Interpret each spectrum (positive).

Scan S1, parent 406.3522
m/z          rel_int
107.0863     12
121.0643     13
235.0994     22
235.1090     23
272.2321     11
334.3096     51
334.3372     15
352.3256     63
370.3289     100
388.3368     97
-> Ion C22H48NO5+, likely [M+H]+ of C22H47NO5; structure open. tR 17.3 min.

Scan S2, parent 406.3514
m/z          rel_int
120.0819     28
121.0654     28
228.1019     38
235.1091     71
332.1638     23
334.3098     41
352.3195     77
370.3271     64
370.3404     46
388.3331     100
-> Mass differences fit 3 H2O to 352.3195. Small ions: 121.0654 C8H9O+, 120.0819 C8H10N+. No formula scored well. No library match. tR 17.3 min.

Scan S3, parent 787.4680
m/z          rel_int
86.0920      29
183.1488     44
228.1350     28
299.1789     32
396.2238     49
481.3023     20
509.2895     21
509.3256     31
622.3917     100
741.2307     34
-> Ion C39H63N8O9+, likely [M+H]+ of C39H62N8O9; structure open. A better scan would help confirm this. tR 17.4 min.
Peaks: m/z 228.1350 C10H18N3O3+; m/z 183.1488 C10H19N2O+

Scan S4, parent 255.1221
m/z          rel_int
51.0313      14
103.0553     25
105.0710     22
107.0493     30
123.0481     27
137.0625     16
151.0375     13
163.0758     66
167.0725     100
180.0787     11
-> Tentative composition C13H19O5+. A better scan would help confirm this. tR 17.5 min.

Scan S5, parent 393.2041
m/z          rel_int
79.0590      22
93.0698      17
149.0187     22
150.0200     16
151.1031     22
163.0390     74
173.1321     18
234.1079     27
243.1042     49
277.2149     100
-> Small ions: 93.0698 C7H9+. No formula scored well. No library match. tR 17.6 min.

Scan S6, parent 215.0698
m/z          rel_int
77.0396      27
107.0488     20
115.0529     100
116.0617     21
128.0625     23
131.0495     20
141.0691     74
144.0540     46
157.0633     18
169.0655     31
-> Ion C13H11O3+, likely [M+H]+ of C13H10O3; structure open. tR 17.6 min.
Peaks: m/z 169.0655 C12H9O+; m/z 141.0691 C11H9+; m/z 131.0495 C9H7O+; m/z 128.0625 C10H8+•; m/z 116.0617 C9H8+•; m/z 107.0488 C7H7O+; m/z 77.0396 C6H5+

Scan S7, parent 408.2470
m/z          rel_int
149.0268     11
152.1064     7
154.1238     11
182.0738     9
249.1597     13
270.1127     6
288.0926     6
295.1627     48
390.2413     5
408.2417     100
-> Small ions: 154.1238 C9H16NO+. No formula scored well. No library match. tR 17.7 min.

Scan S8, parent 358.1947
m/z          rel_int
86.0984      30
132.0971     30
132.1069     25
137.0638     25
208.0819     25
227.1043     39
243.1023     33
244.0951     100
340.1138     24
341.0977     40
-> Tentative composition C16H28N3O6+. This spectrum alone may not be enough to confirm it. tR 17.7 min.
Peaks: m/z 244.0951 C11H16O6+•; m/z 243.1023 C15H15O3+; m/z 227.1043 C10H15N2O4+; m/z 208.0819 C7H14NO6+
Candidates for C16H27N3O6 [M+H]+, with the chance of each: 12% Ile-Pro-Glu, CCC(C)C(N)C(=O)N1CCCC1C(=O)NC(CCC(=O)O)C(=O)O; 10% Leu-Pro-Glu, CC(C)CC(N)C(=O)N1CCCC1C(=O)NC(CCC(=O)O)C(=O)O; 78% none of these

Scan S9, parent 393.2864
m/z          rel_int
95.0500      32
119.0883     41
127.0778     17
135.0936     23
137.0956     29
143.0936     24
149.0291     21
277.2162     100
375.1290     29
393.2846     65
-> Small ions: 95.0500 C6H7O+. No formula scored well. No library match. tR 17.7 min.

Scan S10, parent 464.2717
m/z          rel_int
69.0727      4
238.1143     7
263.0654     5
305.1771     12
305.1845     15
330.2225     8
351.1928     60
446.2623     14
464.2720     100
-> Tentative composition C22H39N3NaO6+. tR 17.7 min.
Peaks: m/z 464.2720 precursor; m/z 446.2623 C22H37N3NaO5+; m/z 305.1771 C18H25O4+; m/z 263.0654 C10H12N2NaO5+

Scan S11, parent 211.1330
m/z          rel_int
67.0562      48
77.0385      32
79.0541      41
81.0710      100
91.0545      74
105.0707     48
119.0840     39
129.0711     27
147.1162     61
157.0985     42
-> Tentatively the lipid FA 12:2;O2 (C12H20O4, [M+H-H2O]+). A better scan would help confirm this. tR 17.7 min.
Peaks: m/z 147.1162 C11H15+; m/z 129.0711 C10H9+; m/z 105.0707 C8H9+; m/z 91.0545 C7H7+; m/z 81.0710 C6H9+; m/z 79.0541 C6H7+; m/z 77.0385 C6H5+

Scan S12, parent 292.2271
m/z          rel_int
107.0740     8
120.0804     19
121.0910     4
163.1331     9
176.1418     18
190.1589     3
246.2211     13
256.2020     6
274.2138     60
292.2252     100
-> Small ions: 120.0804 C8H10N+. No formula scored well. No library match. tR 17.7 min.

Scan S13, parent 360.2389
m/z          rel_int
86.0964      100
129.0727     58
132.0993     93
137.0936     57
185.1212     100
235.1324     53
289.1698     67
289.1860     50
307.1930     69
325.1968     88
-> Small ions: 86.0964 C5H12N+. No formula scored well. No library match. tR 17.7 min.

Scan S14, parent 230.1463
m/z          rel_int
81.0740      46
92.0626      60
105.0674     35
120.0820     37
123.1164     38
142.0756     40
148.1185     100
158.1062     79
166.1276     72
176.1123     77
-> No formula scored well. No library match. tR 17.7 min.

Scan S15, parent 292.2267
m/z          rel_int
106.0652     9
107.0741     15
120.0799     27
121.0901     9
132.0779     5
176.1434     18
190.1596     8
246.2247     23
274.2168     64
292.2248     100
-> Mass differences fit H2O to 274.2168. Small ions: 106.0652 C7H8N+. No formula scored well. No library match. tR 17.7 min.

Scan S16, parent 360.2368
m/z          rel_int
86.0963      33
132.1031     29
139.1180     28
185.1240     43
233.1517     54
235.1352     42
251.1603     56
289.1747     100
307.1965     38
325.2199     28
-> Small ions: 132.1031 C6H14NO2+, 86.0963 C5H12N+. No formula scored well. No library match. tR 17.8 min.

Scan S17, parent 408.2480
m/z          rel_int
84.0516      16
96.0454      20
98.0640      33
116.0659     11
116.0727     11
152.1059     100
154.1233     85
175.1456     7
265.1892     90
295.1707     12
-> Small ions: 154.1233 C9H16NO+, 96.0454 C5H6NO+. No formula scored well. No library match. tR 17.8 min.

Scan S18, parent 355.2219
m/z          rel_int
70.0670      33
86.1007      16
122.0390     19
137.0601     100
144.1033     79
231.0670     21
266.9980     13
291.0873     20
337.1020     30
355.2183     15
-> Tentative composition C18H31N2O5+. A better scan would help confirm this. tR 17.8 min.

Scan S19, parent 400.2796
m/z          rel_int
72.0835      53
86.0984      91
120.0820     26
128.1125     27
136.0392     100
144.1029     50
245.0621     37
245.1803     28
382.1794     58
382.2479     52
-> Tentative composition C20H38N3O5+. A better scan would help confirm this. tR 17.9 min.

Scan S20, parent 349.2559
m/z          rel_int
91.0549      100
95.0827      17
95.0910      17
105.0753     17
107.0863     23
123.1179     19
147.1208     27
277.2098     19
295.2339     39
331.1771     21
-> Small ions: 123.1179 C9H15+, 107.0863 C8H11+, 91.0549 C7H7+. No formula scored well. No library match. tR 17.9 min.

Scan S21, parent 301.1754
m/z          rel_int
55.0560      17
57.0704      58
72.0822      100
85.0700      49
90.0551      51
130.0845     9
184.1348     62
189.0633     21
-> Tentative composition C14H25N2O5+. This spectrum alone may not be enough to confirm it. tR 18.0 min.

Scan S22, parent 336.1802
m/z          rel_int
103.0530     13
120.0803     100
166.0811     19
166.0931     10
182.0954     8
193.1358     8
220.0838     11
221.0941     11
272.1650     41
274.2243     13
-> Mass differences fit CH2O2 + H2O to 272.1650. Small ions: 120.0803 C8H10N+. No formula scored well. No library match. tR 18.0 min.

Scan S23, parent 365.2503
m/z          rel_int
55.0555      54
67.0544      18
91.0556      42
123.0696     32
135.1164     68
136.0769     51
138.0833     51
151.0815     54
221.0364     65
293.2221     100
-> Tentative composition C18H37O7+. Another ion of the same compound would help confirm this. tR 18.1 min.

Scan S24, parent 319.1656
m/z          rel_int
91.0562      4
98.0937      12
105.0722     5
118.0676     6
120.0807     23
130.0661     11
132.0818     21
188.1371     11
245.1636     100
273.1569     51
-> Small ions: 132.0818 C9H10N+, 130.0661 C9H8N+, 120.0807 C8H10N+. No formula scored well. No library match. tR 18.1 min.

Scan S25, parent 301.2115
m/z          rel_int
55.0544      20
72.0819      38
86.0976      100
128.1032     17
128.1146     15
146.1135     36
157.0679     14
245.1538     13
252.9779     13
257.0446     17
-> Small ions: 86.0976 C5H12N+, 72.0819 C4H10N+, 55.0544 C4H7+. No formula scored well. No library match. tR 18.2 min.

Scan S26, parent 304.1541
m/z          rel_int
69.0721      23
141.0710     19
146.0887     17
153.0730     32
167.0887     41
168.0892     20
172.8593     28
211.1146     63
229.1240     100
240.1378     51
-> Tentative composition C17H22NO4+. tR 18.2 min.

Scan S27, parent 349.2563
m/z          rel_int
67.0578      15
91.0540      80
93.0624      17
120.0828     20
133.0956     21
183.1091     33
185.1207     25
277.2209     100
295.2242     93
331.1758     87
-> Mass differences fit 3 H2O to 295.2242. Small ions: 91.0540 C7H7+. No formula scored well. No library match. tR 18.2 min.

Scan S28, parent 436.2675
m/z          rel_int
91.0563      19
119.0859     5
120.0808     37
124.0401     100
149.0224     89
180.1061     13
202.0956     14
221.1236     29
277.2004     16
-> Small ions: 124.0401 C6H6NO2+, 120.0808 C8H10N+, 119.0859 C9H11+. No formula scored well. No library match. tR 18.3 min.

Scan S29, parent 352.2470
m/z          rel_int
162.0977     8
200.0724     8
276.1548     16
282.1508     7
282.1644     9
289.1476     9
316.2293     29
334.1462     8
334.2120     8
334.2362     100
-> Mass differences fit H2O to 334.2362. Ranked ion formulas (unconfirmed): C20H34NO4+ (score 0.90, explains 38%). If right, neutral C20H33NO4, [M+H]+. Under C20H34NO4+: main product ions: 334.2362 C20H32NO3+, 316.2293 C20H30NO2+. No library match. tR 18.3 min.

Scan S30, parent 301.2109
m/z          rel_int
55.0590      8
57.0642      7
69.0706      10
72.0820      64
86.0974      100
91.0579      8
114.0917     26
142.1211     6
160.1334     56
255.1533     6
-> Small ions: 86.0974 C5H12N+, 69.0706 C5H9+. No formula scored well. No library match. tR 18.3 min.

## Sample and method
Source given for the study: vinegar
Mass spectrometer: Agilent 5977B,  TripleTOF5600
This injection: material: commercial vinegar
Data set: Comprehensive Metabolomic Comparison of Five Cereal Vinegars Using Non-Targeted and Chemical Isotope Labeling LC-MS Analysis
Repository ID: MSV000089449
